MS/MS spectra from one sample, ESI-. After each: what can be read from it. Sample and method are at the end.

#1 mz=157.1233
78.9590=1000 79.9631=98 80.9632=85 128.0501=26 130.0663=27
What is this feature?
Tentative composition C9H17O2-. Much of the strong signal is not assigned to this ion. The spectrum may be mixed. tR 706 s. CE 40.

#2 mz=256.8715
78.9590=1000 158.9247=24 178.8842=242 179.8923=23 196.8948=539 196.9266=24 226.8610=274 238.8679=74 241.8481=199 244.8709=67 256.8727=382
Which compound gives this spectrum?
Reads as inorganic or metal-containing ion. Estimated probability 0.80. tR 706 s. CE 40.

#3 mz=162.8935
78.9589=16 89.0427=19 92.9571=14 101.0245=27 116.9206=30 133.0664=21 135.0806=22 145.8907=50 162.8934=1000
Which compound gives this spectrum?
Reads as inorganic or metal-containing ion. Estimated probability 0.80. The spectrum may be mixed. tR 706 s. CE 40.

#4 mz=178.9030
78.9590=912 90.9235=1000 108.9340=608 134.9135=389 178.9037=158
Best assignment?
Reads as inorganic or metal-containing ion. Estimated probability 0.80. tR 707 s. CE 40.

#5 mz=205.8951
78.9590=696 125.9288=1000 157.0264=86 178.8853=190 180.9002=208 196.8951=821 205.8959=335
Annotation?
Reads as inorganic or metal-containing ion. Estimated probability 0.80. tR 707 s. CE 40.

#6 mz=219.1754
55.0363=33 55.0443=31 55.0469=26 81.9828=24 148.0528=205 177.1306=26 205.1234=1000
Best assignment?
Tentative composition C15H23O-. Much of the strong signal is not assigned to this ion. tR 708 s. CE 40.

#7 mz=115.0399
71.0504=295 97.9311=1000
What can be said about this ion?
Likely formula C5H8O3 ([M-H]-, ion C5H7O3-). The spectrum may be mixed. tR 708 s. CE 40.

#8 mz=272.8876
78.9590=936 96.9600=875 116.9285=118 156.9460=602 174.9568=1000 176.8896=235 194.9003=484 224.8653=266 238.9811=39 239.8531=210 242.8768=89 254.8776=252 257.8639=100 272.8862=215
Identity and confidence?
Reads as inorganic or metal-containing ion. Estimated probability 0.80. The spectrum may be mixed. tR 708 s. CE 40.

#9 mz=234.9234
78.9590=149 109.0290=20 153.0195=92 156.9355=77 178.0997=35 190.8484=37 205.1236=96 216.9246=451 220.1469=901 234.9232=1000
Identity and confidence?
Reads as inorganic or metal-containing ion. Estimated probability 0.80. The spectrum may be mixed. tR 709 s. CE 40.

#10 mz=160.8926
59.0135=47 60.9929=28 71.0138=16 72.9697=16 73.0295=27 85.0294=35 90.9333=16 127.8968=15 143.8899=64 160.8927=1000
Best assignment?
Not annotated. tR 709 s. CE 40.

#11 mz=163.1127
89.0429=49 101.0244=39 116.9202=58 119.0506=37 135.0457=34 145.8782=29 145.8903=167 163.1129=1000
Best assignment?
Likely formula C11H16O ([M-H]-, ion C11H15O-). The spectrum may be mixed. tR 709 s. CE 40.

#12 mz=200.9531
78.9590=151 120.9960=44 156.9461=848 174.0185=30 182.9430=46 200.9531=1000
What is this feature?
Reads as inorganic or metal-containing ion. A better scan would help confirm this. Estimated probability 0.78. tR 710 s. CE 40.

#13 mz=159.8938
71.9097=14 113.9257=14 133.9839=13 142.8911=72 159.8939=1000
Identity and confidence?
Reads as inorganic or metal-containing ion. Estimated probability 0.65. tR 710 s. CE 40.

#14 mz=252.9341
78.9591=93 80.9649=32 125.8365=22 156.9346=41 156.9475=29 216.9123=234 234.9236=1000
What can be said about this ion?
Reads as inorganic or metal-containing ion. Estimated probability 0.80. tR 710 s. CE 40.

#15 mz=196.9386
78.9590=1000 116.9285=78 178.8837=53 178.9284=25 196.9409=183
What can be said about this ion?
[M+Na-2H]- of CH6O6P2, probably Medronic acid, O=P(O)(O)CP(=O)(O)O. Class: Organic phosphonic acids and derivatives. This ion alone may not settle the call. Estimated probability 0.74. tR 710 s. CE 40.

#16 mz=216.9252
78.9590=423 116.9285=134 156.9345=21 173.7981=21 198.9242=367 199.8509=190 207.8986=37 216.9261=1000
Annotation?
Reads as inorganic or metal-containing ion. Estimated probability 0.80. The spectrum may be mixed. tR 711 s. CE 40.

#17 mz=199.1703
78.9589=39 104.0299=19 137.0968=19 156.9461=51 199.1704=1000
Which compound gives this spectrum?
Tentative composition C12H23O2-. tR 711 s. CE 40.

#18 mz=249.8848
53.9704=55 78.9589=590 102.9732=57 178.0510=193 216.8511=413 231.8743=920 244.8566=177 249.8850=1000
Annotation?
Reads as inorganic or metal-containing ion. Estimated probability 0.80. tR 711 s. CE 40.

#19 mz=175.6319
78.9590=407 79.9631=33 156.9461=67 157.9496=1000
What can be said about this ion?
Reads as inorganic or metal-containing ion. Estimated probability 0.80. The spectrum may be mixed. tR 711 s. CE 40.

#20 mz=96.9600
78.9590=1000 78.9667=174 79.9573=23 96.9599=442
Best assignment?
Reads as inorganic or metal-containing ion. A better scan would help confirm this. Estimated probability 0.78. The spectrum may be mixed. tR 711 s. CE 40.

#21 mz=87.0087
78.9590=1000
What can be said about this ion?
Tentative composition C3H3O3-. Much of the strong signal is not assigned to this ion. The spectrum may be mixed. tR 712 s. CE 40.

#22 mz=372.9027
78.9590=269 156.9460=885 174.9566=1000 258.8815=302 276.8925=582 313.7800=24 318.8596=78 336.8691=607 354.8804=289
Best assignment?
Reads as inorganic or metal-containing ion. Estimated probability 0.80. The spectrum may be mixed. tR 712 s. CE 40.

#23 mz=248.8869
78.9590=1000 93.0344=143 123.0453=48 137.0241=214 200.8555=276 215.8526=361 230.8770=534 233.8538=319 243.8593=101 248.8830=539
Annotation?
Reads as inorganic or metal-containing ion. Estimated probability 0.80. tR 712 s. CE 40.

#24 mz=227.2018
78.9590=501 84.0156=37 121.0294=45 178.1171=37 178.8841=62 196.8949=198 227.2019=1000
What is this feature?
Tentative composition C14H27O2-. tR 712 s. CE 40.

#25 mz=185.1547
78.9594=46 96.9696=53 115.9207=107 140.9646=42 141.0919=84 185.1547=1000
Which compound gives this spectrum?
Likely formula C11H22O2 ([M-H]-, ion C11H21O2-). tR 712 s. CE 40.

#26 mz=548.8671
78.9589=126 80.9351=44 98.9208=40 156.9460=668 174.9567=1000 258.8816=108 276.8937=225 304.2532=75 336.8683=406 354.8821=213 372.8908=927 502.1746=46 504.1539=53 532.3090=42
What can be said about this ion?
Reads as inorganic or metal-containing ion. Estimated probability 0.80. tR 713 s. CE 40.

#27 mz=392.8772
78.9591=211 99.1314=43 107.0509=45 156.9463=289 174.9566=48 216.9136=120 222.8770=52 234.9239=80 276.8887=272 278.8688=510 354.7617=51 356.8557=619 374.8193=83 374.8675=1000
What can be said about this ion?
Reads as inorganic or metal-containing ion. Estimated probability 0.80. tR 713 s. CE 40.

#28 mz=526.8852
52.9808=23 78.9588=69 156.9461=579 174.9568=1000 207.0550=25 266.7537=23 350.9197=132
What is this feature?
Reads as inorganic or metal-containing ion. Estimated probability 0.80. tR 714 s. CE 40.

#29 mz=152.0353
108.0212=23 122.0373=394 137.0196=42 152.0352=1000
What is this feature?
Likely formula C7H7NO3 ([M-H]-, ion C7H6NO3-). tR 714 s. CE 40.

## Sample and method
Acquired on: Thermo Q Exactive HF-X Orbitrap
Run type: pooled QC
Method: negative ion data-dependent MS/MS
Sample: chromatography: HILIC; SeQuant ZIC- pHILIC (150 x 2.1mm,5um); material: Blood (serum)
Study: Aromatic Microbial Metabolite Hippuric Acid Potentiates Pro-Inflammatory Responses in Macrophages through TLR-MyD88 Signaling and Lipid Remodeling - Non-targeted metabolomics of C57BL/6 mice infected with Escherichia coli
